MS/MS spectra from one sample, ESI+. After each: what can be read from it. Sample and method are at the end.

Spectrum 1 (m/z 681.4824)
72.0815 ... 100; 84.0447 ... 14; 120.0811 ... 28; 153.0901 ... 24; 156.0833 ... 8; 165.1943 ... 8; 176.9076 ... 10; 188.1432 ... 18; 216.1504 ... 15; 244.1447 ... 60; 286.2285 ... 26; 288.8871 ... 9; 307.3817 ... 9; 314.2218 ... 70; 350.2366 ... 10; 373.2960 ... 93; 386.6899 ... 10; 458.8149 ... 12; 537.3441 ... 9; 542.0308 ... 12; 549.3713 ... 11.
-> Low-mass fragments fit 120.0811 C8H10N+, 84.0447 C4H6NO+. Possible markers: 120.0811 (phenylalanine immonium). Energy setting: 27.5.

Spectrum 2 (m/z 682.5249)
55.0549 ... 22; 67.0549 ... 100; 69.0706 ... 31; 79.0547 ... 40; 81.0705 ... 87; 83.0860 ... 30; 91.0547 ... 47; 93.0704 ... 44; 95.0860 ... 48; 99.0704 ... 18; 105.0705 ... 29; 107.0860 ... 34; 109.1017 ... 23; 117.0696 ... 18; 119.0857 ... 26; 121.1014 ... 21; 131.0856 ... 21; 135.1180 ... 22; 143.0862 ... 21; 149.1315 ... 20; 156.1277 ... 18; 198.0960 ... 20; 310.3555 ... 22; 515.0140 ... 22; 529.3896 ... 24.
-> Low-mass fragments fit 143.0862 C11H11+, 131.0856 C10H11+, 121.1014 C9H13+, 119.0857 C9H11+, 117.0696 C9H9+, 109.1017 C8H13+, 107.0860 C8H11+, 105.0705 C8H9+, 95.0860 C7H11+, 93.0704 C7H9+, 91.0547 C7H7+, 83.0860 C6H11+, 81.0705 C6H9+, 79.0547 C6H7+, 69.0706 C5H9+. Possible markers: 91.0547 (benzyl or tropylium). Energy setting: 27.5.

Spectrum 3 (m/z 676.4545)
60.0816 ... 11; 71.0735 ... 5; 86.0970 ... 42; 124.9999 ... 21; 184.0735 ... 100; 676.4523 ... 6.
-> Ion formula probably C35H67NO9P+. Energy setting: 27.5.
Fragment ions: 60.0816 = C3H10N+; 86.0970 = C5H12N+; 124.9999 = C2H6O4P+; 184.0735 = C5H15NO4P+; 676.4523 = C35H67NO9P+ (precursor)

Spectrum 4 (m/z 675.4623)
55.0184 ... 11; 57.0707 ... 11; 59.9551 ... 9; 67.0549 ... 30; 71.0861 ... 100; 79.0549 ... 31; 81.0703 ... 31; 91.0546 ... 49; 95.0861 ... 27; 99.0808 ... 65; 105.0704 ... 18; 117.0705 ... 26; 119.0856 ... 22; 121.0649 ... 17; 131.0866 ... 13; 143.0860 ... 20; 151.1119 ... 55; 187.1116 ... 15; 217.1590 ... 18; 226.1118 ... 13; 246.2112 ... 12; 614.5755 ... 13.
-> Formula candidates: C43H63O6+ (score 0.66, explains 86%). Top candidate: [M+H]+ of C43H62O6. If C43H63O6+: main product ions: 217.1590 C15H21O+, 187.1116 C13H15O+, 151.1119 C10H15O+, 143.0860 C11H11+, 131.0866 C10H11+, 121.0649 C8H9O+, 119.0856 C9H11+, 117.0705 C9H9+, 105.0704 C8H9+, 99.0808 C6H11O+, 95.0861 C7H11+, 91.0546 C7H7+, 81.0703 C6H9+, 79.0549 C6H7+, 71.0861 C5H11+, 67.0549 C5H7+, 57.0707 C4H9+, 55.0184 C3H3O+. Energy setting: 27.5.

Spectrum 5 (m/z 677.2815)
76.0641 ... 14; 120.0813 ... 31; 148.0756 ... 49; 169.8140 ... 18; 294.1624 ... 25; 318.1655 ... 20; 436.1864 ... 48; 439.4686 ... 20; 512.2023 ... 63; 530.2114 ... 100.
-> Low-mass fragments fit 148.0756 C9H10NO+, 120.0813 C8H10N+. Possible markers: 120.0813 (phenylalanine immonium). Energy setting: 27.5.

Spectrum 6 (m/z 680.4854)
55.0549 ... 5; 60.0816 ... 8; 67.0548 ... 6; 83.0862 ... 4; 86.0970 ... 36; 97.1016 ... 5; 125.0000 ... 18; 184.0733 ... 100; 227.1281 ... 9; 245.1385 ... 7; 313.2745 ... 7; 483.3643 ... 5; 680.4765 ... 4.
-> Ion formula probably C35H71NO9P+. Energy setting: 27.5.
Fragment ions: 55.0549 = C4H7+; 60.0816 = C3H10N+; 67.0548 = C5H7+; 83.0862 = C6H11+; 86.0970 = C5H12N+; 97.1016 = C7H13+; 125.0000 = C2H6O4P+; 184.0733 = C5H15NO4P+; 227.1281 = C12H19O4+; 245.1385 = C12H21O5+; 313.2745 = C19H37O3+

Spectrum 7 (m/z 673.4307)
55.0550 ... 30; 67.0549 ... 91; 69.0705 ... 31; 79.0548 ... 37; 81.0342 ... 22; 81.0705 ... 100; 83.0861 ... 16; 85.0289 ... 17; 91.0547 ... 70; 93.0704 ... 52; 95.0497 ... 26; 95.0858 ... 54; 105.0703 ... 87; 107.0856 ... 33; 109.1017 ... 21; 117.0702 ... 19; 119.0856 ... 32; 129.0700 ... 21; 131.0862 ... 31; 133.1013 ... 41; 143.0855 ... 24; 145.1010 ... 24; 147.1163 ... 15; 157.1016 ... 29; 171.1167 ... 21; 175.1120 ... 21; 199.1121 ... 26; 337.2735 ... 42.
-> Low-mass fragments fit 171.1167 C13H15+, 157.1016 C12H13+, 145.1010 C11H13+, 143.0855 C11H11+, 133.1013 C10H13+, 131.0862 C10H11+, 129.0700 C10H9+, 119.0856 C9H11+, 117.0702 C9H9+, 109.1017 C8H13+, 107.0856 C8H11+, 105.0703 C8H9+, 95.0858 C7H11+, 95.0497 C6H7O+, 93.0704 C7H9+, 91.0547 C7H7+, 85.0289 C4H5O2+, 83.0861 C6H11+, 81.0705 C6H9+, 81.0342 C5H5O+, 79.0548 C6H7+, 69.0705 C5H9+. Possible markers: 91.0547 (benzyl or tropylium). Energy setting: 27.5.

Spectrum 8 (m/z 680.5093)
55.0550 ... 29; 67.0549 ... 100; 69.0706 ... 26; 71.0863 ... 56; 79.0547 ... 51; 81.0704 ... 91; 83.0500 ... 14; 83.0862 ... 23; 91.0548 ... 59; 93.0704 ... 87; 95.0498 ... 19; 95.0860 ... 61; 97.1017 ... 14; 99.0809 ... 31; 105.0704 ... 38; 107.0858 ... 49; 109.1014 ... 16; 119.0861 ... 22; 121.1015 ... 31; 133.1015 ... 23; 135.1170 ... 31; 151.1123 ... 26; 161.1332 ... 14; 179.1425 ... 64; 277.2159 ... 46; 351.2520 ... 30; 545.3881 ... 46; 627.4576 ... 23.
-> Ion formula probably C39H70NO8+. Energy setting: 27.5.
Fragment ions: 55.0550 = C4H7+; 67.0549 = C5H7+; 69.0706 = C5H9+; 71.0863 = C5H11+; 79.0547 = C6H7+; 81.0704 = C6H9+; 83.0500 = C5H7O+; 83.0862 = C6H11+; 91.0548 = C7H7+; 93.0704 = C7H9+; 95.0498 = C6H7O+; 95.0860 = C7H11+; 97.1017 = C7H13+; 99.0809 = C6H11O+; 105.0704 = C8H9+; 107.0858 = C8H11+; 109.1014 = C8H13+; 119.0861 = C9H11+; 121.1015 = C9H13+; 133.1015 = C10H13+; 135.1170 = C10H15+; 151.1123 = C10H15O+; 161.1332 = C12H17+; 179.1425 = C12H19O+; 277.2159 = C18H29O2+

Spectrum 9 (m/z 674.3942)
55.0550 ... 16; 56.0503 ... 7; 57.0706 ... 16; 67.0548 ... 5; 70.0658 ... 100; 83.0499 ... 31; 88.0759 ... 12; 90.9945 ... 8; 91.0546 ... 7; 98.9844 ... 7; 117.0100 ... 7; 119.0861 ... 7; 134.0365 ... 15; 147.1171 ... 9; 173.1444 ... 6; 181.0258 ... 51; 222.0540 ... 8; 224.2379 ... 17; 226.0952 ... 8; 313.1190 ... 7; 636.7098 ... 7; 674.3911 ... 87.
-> Low-mass fragments fit 147.1171 C11H15+, 119.0861 C9H11+, 91.0546 C7H7+, 88.0759 C4H10NO+, 67.0548 C5H7+. Energy setting: 27.5.

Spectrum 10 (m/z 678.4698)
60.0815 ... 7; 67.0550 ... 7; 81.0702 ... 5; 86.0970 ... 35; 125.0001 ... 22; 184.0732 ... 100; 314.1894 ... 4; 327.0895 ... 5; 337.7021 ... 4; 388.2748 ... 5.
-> C35H69NO9P+; most likely C35H68NO9P as [M+H]+. No structure assigned. Energy setting: 27.5.
Fragment ions: 60.0815 = C3H10N+; 67.0550 = C5H7+; 81.0702 = C6H9+; 86.0970 = C5H12N+; 125.0001 = C2H6O4P+; 184.0732 = C5H15NO4P+; 314.1894 = C16H29NO3P+

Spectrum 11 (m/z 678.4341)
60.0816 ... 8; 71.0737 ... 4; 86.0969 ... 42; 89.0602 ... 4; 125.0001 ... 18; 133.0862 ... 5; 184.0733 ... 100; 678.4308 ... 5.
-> Formula candidates: C34H65NO10P+ (score 0.64, explains 74%); C39H61NNaO7+ (score 0.29, explains 74%). Top candidate: [M+H]+ of C34H64NO10P. If C34H65NO10P+: fragments: 184.0733 C5H15NO4P+, 125.0001 C2H6O4P+, 86.0969 C5H12N+, 60.0816 C3H10N+. Energy setting: 27.5.

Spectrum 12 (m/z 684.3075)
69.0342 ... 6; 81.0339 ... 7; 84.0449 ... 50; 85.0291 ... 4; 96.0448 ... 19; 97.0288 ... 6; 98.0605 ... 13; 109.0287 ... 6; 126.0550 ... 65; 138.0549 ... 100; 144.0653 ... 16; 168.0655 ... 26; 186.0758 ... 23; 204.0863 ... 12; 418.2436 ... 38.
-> Ion formula probably C29H50NO17+. Energy setting: 27.5.
Fragment ions: 69.0342 = C4H5O+; 81.0339 = C5H5O+; 84.0449 = C4H6NO+; 85.0291 = C4H5O2+; 96.0448 = C5H6NO+; 97.0288 = C5H5O2+; 98.0605 = C5H8NO+; 109.0287 = C6H5O2+; 126.0550 = C6H8NO2+; 138.0549 = C7H8NO2+; 144.0653 = C6H10NO3+; 168.0655 = C8H10NO3+; 186.0758 = C8H12NO4+; 204.0863 = C8H14NO5+; 418.2436 = C20H36NO8+

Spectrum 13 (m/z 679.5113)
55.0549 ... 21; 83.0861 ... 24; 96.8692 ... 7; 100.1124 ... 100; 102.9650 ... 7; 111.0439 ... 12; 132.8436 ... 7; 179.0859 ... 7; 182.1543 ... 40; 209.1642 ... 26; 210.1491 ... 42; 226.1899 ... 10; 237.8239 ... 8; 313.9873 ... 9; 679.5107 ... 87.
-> [M+H]+ of C36H66N6O6; best candidate, uncertain: O=C1CCCCC(=O)NCCCCCCNC(=O)CCCCC(=O)NCCCCCCNC(=O)CCCCC(=O)NCCCCCCN1. Energy setting: 27.5.
Ranked candidates for C36H66N6O6 [M+H]+: O=C1CCCCC(=O)NCCCCCCNC(=O)CCCCC(=O)NCCCCCCNC(=O)CCCCC(=O)NCCCCCCN1: 0.59; something else: 0.41
Fragment ions: 55.0549 = C4H7+; 83.0861 = C6H11+; 100.1124 = C6H14N+; 111.0439 = C6H7O2+; 179.0859 = C14H11+; 182.1543 = C11H20NO+; 209.1642 = C10H19N5+•; 210.1491 = C12H20NO2+; 679.5107 = C36H67N6O6+ (precursor)

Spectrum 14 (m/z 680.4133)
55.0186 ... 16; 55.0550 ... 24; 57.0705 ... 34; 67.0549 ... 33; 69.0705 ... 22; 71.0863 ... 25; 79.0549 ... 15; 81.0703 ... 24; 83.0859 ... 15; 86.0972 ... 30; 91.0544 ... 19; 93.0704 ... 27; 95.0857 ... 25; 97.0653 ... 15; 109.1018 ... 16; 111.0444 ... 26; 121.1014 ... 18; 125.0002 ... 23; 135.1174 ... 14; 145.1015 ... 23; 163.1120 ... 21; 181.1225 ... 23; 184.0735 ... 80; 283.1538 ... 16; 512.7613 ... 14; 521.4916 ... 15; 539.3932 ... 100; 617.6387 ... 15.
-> Ion formula probably C33H63NO11P+. Energy setting: 27.5.
Fragment ions: 55.0186 = C3H3O+; 55.0550 = C4H7+; 57.0705 = C4H9+; 67.0549 = C5H7+; 69.0705 = C5H9+; 71.0863 = C5H11+; 79.0549 = C6H7+; 81.0703 = C6H9+; 83.0859 = C6H11+; 86.0972 = C5H12N+; 91.0544 = C7H7+; 93.0704 = C7H9+; 95.0857 = C7H11+; 97.0653 = C6H9O+; 109.1018 = C8H13+; 111.0444 = C6H7O2+; 121.1014 = C9H13+; 125.0002 = C2H6O4P+; 135.1174 = C10H15+; 145.1015 = C11H13+; 163.1120 = C11H15O+; 181.1225 = C11H17O2+; 184.0735 = C5H15NO4P+; 283.1538 = C15H23O5+

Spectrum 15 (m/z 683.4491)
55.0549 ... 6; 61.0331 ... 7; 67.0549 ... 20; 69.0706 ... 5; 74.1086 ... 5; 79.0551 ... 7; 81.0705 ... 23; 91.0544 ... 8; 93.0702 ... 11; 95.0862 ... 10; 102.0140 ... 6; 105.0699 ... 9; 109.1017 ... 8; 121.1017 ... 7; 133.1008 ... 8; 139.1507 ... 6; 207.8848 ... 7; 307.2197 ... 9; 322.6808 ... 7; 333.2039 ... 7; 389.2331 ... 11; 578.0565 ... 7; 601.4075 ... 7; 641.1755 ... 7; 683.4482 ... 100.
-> Ion formula probably C39H64NaO8+. This spectrum alone may not be enough to confirm it. Energy setting: 27.5.
Fragment ions: 55.0549 = C4H7+; 67.0549 = C5H7+; 69.0706 = C5H9+; 79.0551 = C6H7+; 81.0705 = C6H9+; 91.0544 = C7H7+; 93.0702 = C7H9+; 95.0862 = C7H11+; 105.0699 = C8H9+; 109.1017 = C8H13+; 121.1017 = C9H13+; 133.1008 = C10H13+; 333.2039 = C18H30NaO4+; 389.2331 = C23H33O5+; 601.4075 = C34H58NaO7+; 683.4482 = C39H64NaO8+ (precursor)

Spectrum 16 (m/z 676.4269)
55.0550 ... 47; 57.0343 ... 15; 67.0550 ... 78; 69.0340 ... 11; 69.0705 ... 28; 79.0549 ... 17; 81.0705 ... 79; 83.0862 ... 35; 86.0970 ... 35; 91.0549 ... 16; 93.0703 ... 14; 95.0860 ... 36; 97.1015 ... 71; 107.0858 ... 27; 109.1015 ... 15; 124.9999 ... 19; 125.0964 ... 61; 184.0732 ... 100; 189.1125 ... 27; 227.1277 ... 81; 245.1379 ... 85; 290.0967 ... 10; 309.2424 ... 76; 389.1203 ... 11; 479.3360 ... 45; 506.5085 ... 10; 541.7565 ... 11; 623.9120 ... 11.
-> Low-mass fragments fit 125.0964 C8H13O+, 109.1015 C8H13+, 107.0858 C8H11+, 97.1015 C7H13+, 95.0860 C7H11+, 93.0703 C7H9+, 91.0549 C7H7+, 86.0970 C5H12N+, 83.0862 C6H11+, 81.0705 C6H9+, 79.0549 C6H7+, 69.0705 C5H9+, 69.0340 C4H5O+. Possible markers: 91.0549 (benzyl or tropylium). Energy setting: 27.5.

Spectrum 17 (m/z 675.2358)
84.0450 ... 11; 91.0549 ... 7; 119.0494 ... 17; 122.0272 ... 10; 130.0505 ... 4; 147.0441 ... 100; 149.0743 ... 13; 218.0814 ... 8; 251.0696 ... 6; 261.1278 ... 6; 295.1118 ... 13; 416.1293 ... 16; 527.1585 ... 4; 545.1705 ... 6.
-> Low-mass fragments fit 91.0549 C7H7+, 84.0450 C4H6NO+. Energy setting: 27.5.

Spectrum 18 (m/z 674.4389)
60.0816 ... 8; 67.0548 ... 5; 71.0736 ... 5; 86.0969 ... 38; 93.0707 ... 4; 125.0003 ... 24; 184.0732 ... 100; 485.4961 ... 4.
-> Ion formula probably C35H65NO9P+. Energy setting: 27.5.
Fragment ions: 60.0816 = C3H10N+; 67.0548 = C5H7+; 86.0969 = C5H12N+; 93.0707 = C7H9+; 125.0003 = C2H6O4P+; 184.0732 = C5H15NO4P+

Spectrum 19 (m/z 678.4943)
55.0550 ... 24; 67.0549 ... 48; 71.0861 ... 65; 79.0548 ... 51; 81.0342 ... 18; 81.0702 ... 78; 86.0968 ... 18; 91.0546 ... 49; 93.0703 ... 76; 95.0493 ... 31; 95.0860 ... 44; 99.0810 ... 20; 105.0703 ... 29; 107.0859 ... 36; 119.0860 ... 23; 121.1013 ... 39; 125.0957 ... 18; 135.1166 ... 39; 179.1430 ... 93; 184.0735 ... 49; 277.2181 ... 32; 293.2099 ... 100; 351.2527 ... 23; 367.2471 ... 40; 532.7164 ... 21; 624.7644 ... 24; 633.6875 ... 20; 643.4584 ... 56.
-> Neutral losses: H2O + NH3 to 643.4584. Low-mass fragments fit 135.1166 C10H15+, 121.1013 C9H13+, 119.0860 C9H11+, 107.0859 C8H11+, 105.0703 C8H9+, 99.0810 C6H11O+, 95.0860 C7H11+, 95.0493 C6H7O+, 93.0703 C7H9+, 91.0546 C7H7+, 86.0968 C5H12N+, 81.0702 C6H9+, 81.0342 C5H5O+, 79.0548 C6H7+, 71.0861 C5H11+, 67.0549 C5H7+. Possible markers: 91.0546 (benzyl or tropylium). Energy setting: 27.5.

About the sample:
Study organism: Physcomitrium patens
MS platform: Q Exactive
Project: Reference metabolome of Physcomitrium patens, several tissues, redundant spectra removed
